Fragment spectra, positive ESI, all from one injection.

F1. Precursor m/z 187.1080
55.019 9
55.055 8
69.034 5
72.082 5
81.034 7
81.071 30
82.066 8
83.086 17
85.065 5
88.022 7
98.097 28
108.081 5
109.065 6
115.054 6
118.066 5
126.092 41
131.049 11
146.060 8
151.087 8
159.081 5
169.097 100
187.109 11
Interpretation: C8H15N2O3+; most likely C8H14N2O3 as [M+H]+. No structure assigned. Collision energy 27.5.
Peaks: 55.019: C3H3O+; 55.055: C4H7+; 69.034: C4H5O+; 72.082: C4H10N+; 81.034: C5H5O+; 81.071: C6H9+; 82.066: C5H8N+; 83.086: C6H11+; 85.065: C5H9O+; 98.097: C6H12N+ (loss of C2H3NO3); 108.081: C7H10N+ (loss of CH5NO3); 109.065: C7H9O+ (loss of CH6N2O2); 126.092: C7H12NO+ (loss of CH3NO2); 151.087: C8H11N2O+ (loss of 2 H2O); 169.097: C8H13N2O2+ (loss of H2O); 187.109: C8H15N2O3+ (precursor)
Chance of each structure for C8H14N2O3 [M+H]+: 28% 4-(5-methyl-2-oxoimidazolidin-4-yl)butanoic acid, CC1NC(=O)NC1CCCC(=O)O; 72% none of these

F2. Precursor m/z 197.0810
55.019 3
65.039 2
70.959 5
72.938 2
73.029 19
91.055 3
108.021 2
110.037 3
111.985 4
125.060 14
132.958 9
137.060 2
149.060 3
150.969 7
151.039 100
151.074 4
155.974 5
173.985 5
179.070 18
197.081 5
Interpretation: Tentatively beta-Hydroxypropiovanillone, COc1cc(C(=O)CCO)ccc1O (C10H12O4, [M+H]+). Collision energy 27.5.
Peaks: 73.029: C3H5O2+; 125.060: C7H9O2+ (loss of C3H4O2); 151.039: C8H7O3+ (loss of C2H6O); 179.070: C10H11O3+ (loss of H2O); 197.081: C10H13O4+ (precursor)
Chance of each structure for C10H12O4 [M+H]+: 62% beta-Hydroxypropiovanillone, COc1cc(C(=O)CCO)ccc1O; 38% none of these

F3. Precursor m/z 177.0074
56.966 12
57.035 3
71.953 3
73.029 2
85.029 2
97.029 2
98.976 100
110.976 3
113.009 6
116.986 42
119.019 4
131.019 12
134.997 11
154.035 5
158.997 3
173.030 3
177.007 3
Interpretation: Likely calcium adduct ion: CaC4H9O5+. Collision energy 27.5.

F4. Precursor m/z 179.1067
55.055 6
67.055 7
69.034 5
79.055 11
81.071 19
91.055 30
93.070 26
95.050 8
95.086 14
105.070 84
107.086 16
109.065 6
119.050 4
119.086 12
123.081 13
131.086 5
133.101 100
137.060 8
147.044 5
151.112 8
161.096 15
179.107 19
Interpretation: C11H15O2+; most likely C11H14O2 as [M+H]+. No structure assigned. Collision energy 27.5.
Peaks: 55.055: C4H7+; 67.055: C5H7+; 69.034: C4H5O+; 79.055: C6H7+; 81.071: C6H9+ (loss of C5H6O2); 91.055: C7H7+ (loss of C4H8O2); 93.070: C7H9+ (loss of C4H6O2); 95.050: C6H7O+ (loss of C5H8O); 95.086: C7H11+ (loss of C4H4O2); 105.070: C8H9+ (loss of C3H6O2); 107.086: C8H11+ (loss of C3H4O2); 109.065: C7H9O+ (loss of C4H6O); 119.050: C8H7O+ (loss of C3H8O); 119.086: C9H11+ (loss of C2H4O2); 123.081: C8H11O+ (loss of C3H4O); 131.086: C10H11+ (loss of CH4O2); 133.101: C10H13+ (loss of CH2O2); 137.060: C8H9O2+ (loss of C3H6); 151.112: C10H15O+ (loss of CO); 161.096: C11H13O+ (loss of H2O); 179.107: C11H15O2+ (precursor)
Chance of each structure: 19% Loliolide, CC1(C)CC(O)CC2(C)OC(=O)C=C12 as [M+H-H2O]+; 4% 4a,7-dimethyl-6,8a-dihydro-5H-chromen-2-one, CC1=CC2OC(=O)C=CC2(C)CC1 as [M+H]+; 77% none of these

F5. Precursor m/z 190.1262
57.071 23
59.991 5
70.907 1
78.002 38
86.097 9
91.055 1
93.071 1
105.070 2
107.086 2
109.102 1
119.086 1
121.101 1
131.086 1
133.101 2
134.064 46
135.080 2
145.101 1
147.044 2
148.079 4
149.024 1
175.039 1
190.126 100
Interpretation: C9H20NOS+; most likely C9H19NOS as [M+H]+. No structure assigned. Collision energy 27.5.
Peaks: 57.071: C4H9+; 59.991: CH2NS+; 78.002: CH4NOS+; 86.097: C5H12N+; 134.064: C5H12NOS+ (loss of C4H8); 148.079: C6H14NOS+ (loss of C3H6); 190.126: C9H20NOS+ (precursor)

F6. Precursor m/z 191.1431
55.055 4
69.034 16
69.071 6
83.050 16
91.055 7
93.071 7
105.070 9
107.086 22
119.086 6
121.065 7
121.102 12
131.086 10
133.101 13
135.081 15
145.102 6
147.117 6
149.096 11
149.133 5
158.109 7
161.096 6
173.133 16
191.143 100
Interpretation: C13H19O+; most likely C13H18O as [M+H]+. No structure assigned. Class: Organooxygen compounds. Collision energy 27.5.
Peaks: 55.055: C4H7+; 69.034: C4H5O+; 69.071: C5H9+; 83.050: C5H7O+; 91.055: C7H7+; 93.071: C7H9+ (loss of C6H10O); 105.070: C8H9+ (loss of C5H10O); 107.086: C8H11+ (loss of C5H8O); 119.086: C9H11+ (loss of C4H8O); 121.065: C8H9O+ (loss of C5H10); 121.102: C9H13+ (loss of C4H6O); 131.086: C10H11+ (loss of C3H8O); 133.101: C10H13+ (loss of C3H6O); 135.081: C9H11O+ (loss of C4H8); 145.102: C11H13+ (loss of C2H6O); 147.117: C11H15+ (loss of C2H4O); 149.096: C10H13O+ (loss of C3H6); 149.133: C11H17+ (loss of C2H2O); 158.109: C12H14+•; 161.096: C11H13O+ (loss of C2H6); 173.133: C13H17+ (loss of H2O); 191.143: C13H19O+ (precursor)
Chance of each structure for C13H18O [M+H]+: 28% 4-[(E)-but-2-enylidene]-3,5,5-trimethylcyclohex-2-en-1-one, CC=CC=C1C(C)=CC(=O)CC1(C)C; 26% Damascenone, CC=CC(=O)C1=C(C)C=CCC1(C)C; 4% 1,5,9-trimethylbicyclo[4.3.1]deca-4,8-dien-3-one, CC1=CC(=O)CC2(C)CC1CC=C2C; 4% 4,8,8a-trimethyl-1,4a,5,6-tetrahydronaphthalen-2-one, CC1=CC(=O)CC2(C)C(C)=CCCC12; 3% 5,5,7-trimethyl-3,4,4a,6-tetrahydronaphthalen-2-one, CC1=CC2=CC(=O)CCC2C(C)(C)C1; 35% none of these

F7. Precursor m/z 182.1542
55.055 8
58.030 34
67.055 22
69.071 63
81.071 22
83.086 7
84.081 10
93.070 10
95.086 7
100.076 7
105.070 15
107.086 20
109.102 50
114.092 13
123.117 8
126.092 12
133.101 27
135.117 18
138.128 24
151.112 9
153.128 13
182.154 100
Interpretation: C11H20NO+; most likely C11H19NO as [M+H]+. No structure assigned. Collision energy 27.5.
Peaks: 55.055: C4H7+; 58.030: C2H4NO+; 67.055: C5H7+; 69.071: C5H9+; 81.071: C6H9+; 83.086: C6H11+ (loss of C5H9NO); 84.081: C5H10N+ (loss of C6H10O); 93.070: C7H9+ (loss of C4H11NO); 95.086: C7H11+ (loss of C4H9NO); 100.076: C5H10NO+ (loss of C6H10); 105.070: C8H9+ (loss of C3H11NO); 107.086: C8H11+ (loss of C3H9NO); 109.102: C8H13+ (loss of C3H7NO); 114.092: C6H12NO+ (loss of C5H8); 123.117: C9H15+ (loss of C2H5NO); 126.092: C7H12NO+ (loss of C4H8); 133.101: C10H13+ (loss of CH7NO); 135.117: C10H15+ (loss of CH5NO); 138.128: C9H16N+ (loss of C2H4O); 151.112: C10H15O+ (loss of CH5N); 153.128: C10H17O+ (loss of CH3N); 182.154: C11H20NO+ (precursor)

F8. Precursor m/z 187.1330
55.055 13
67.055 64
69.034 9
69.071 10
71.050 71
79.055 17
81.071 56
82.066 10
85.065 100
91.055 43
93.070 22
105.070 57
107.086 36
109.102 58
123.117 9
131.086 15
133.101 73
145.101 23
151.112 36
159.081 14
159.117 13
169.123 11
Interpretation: C10H19O3+; most likely C10H18O3 as [M+H]+. No structure assigned. Collision energy 27.5.
Peaks: 55.055: C4H7+; 67.055: C5H7+; 69.034: C4H5O+; 69.071: C5H9+; 71.050: C4H7O+; 79.055: C6H7+; 81.071: C6H9+; 85.065: C5H9O+; 91.055: C7H7+ (loss of C3H12O3); 93.070: C7H9+ (loss of C3H10O3); 105.070: C8H9+ (loss of C2H10O3); 107.086: C8H11+ (loss of C2H8O3); 109.102: C8H13+ (loss of C2H6O3); 123.117: C9H15+ (loss of CH2O2 + H2O); 133.101: C10H13+ (loss of 3 H2O); 151.112: C10H15O+ (loss of 2 H2O); 169.123: C10H17O2+ (loss of H2O)

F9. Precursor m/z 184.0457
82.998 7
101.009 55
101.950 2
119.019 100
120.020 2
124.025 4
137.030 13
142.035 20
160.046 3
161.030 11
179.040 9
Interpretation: Likely magnesium adduct ion: MgC6H10NO4+. Collision energy 27.5.

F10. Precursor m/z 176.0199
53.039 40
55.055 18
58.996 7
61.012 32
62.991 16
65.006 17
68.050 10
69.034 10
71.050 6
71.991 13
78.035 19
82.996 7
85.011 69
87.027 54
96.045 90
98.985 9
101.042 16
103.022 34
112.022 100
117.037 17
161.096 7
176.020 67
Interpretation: Tentatively 1-Methylsulfinylbutenyl isothiocyante, C[S+]([O-])C=CCCN=C=S (C6H9NOS2, [M+H]+). Collision energy 27.5.
Peaks: 53.039: C4H5+; 55.055: C4H7+; 58.996: C2H3S+; 61.012: C2H5S+; 62.991: CH3OS+; 65.006: CH5OS+; 68.050: C4H6N+; 69.034: C4H5O+; 71.050: C4H7O+; 71.991: C2H2NS+; 78.035: C5H4N+ (loss of CH6OS2); 82.996: C4H3S+ (loss of C2H7NOS); 85.011: C4H5S+ (loss of C2H5NOS); 87.027: C4H7S+ (loss of C2H3NOS); 96.045: C5H6NO+ (loss of CH4S2); 101.042: C5H9S+ (loss of CHNOS); 103.022: C4H7OS+ (loss of C2H3NS); 112.022: C5H6NS+ (loss of CH4OS); 117.037: C5H9OS+ (loss of CHNS); 176.020: C6H10NOS2+ (precursor)
Chance of each structure for C6H9NOS2 [M+H]+: 66% 1-Methylsulfinylbutenyl isothiocyante, C[S+]([O-])C=CCCN=C=S; 34% none of these

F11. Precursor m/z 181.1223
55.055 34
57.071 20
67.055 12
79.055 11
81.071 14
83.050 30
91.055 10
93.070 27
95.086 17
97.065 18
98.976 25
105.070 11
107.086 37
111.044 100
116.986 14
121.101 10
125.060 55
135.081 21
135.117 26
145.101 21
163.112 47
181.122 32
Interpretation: C11H17O2+; most likely C11H16O2 as [M+H]+. No structure assigned. Collision energy 27.5.
Peaks: 55.055: C4H7+; 57.071: C4H9+; 67.055: C5H7+; 79.055: C6H7+; 81.071: C6H9+; 83.050: C5H7O+ (loss of C6H10O); 91.055: C7H7+ (loss of C4H10O2); 93.070: C7H9+ (loss of C4H8O2); 95.086: C7H11+ (loss of C4H6O2); 97.065: C6H9O+ (loss of C5H8O); 105.070: C8H9+ (loss of C3H8O2); 107.086: C8H11+ (loss of C3H6O2); 111.044: C6H7O2+ (loss of C5H10); 121.101: C9H13+ (loss of C2H4O2); 125.060: C7H9O2+ (loss of C4H8); 135.081: C9H11O+ (loss of C2H6O); 135.117: C10H15+ (loss of CH2O2); 145.101: C11H13+ (loss of 2 H2O); 163.112: C11H15O+ (loss of H2O); 181.122: C11H17O2+ (precursor)

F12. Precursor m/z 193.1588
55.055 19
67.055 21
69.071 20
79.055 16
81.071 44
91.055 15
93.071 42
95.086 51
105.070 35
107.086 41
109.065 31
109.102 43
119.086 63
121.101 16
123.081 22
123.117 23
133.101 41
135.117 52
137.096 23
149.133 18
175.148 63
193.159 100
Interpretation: C13H21O+; most likely C13H20O as [M+H]+. No structure assigned. Collision energy 27.5.
Peaks: 55.055: C4H7+; 67.055: C5H7+; 69.071: C5H9+; 79.055: C6H7+; 81.071: C6H9+; 91.055: C7H7+; 93.071: C7H9+; 95.086: C7H11+ (loss of C6H10O); 105.070: C8H9+ (loss of C5H12O); 107.086: C8H11+ (loss of C5H10O); 109.065: C7H9O+ (loss of C6H12); 109.102: C8H13+ (loss of C5H8O); 119.086: C9H11+ (loss of C4H10O); 121.101: C9H13+ (loss of C4H8O); 123.081: C8H11O+ (loss of C5H10); 123.117: C9H15+ (loss of C4H6O); 133.101: C10H13+ (loss of C3H8O); 135.117: C10H15+ (loss of C3H6O); 137.096: C9H13O+ (loss of C4H8); 149.133: C11H17+ (loss of C2H4O); 175.148: C13H19+ (loss of H2O); 193.159: C13H21O+ (precursor)
Chance of each structure for C13H20O [M+H]+: 9% Ionone, CC(=O)C=CC1C(C)=CCCC1(C)C; 5% 1-(3-methyl-6-prop-1-en-2-ylcyclohex-2-en-1-yl)propan-2-one, C=C(C)C1CCC(C)=CC1CC(C)=O; 4% pseudoionone, CC(=O)C=CC=C(C)CCC=C(C)C; 82% none of these

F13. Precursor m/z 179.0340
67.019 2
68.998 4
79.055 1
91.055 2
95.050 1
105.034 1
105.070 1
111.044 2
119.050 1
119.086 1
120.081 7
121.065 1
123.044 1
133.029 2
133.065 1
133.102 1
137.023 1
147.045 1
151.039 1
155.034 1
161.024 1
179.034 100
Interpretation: Mass differences fit H2O to 161.024, CO to 151.039, C2H2O to 137.023, CH2O2 to 133.029. Small ions: 123.044 C7H7O2+, 95.050 C6H7O+, 91.055 C7H7+, 79.055 C6H7+. Formula: undetermined. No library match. Collision energy 27.5.

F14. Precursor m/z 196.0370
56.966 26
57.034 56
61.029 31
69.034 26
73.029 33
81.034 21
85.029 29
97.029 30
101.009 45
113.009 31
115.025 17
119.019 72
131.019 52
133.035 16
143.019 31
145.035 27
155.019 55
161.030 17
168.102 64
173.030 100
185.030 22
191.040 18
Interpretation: Small ions: 97.029 C5H5O2+, 85.029 C4H5O2+, 81.034 C5H5O+. Formula: undetermined. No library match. Collision energy 27.5.

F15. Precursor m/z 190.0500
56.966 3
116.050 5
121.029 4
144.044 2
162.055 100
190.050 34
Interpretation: Tentatively Kynurenic acid, O=C(O)c1cc(=O)c2ccccc2[nH]1 (C10H7NO3, [M+H]+). Class: Quinolines and derivatives. Collision energy 27.5.
Peaks: 116.050: C8H6N+ (loss of C2H2O3); 121.029: C7H5O2+ (loss of C3H3NO); 162.055: C9H8NO2+ (loss of CO); 190.050: C10H8NO3+ (precursor)
Chance of each structure for C10H7NO3 [M+H]+: 54% Kynurenic acid, O=C(O)c1cc(=O)c2ccccc2[nH]1; 5% 8-hydroxy-2-quinolinecarboxylic acid, O=C(O)c1ccc2cccc(O)c2n1; 41% none of these

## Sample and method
Species named by the depositors: Toxicodendron succedaneum
Acquired on: Q Exactive
Title: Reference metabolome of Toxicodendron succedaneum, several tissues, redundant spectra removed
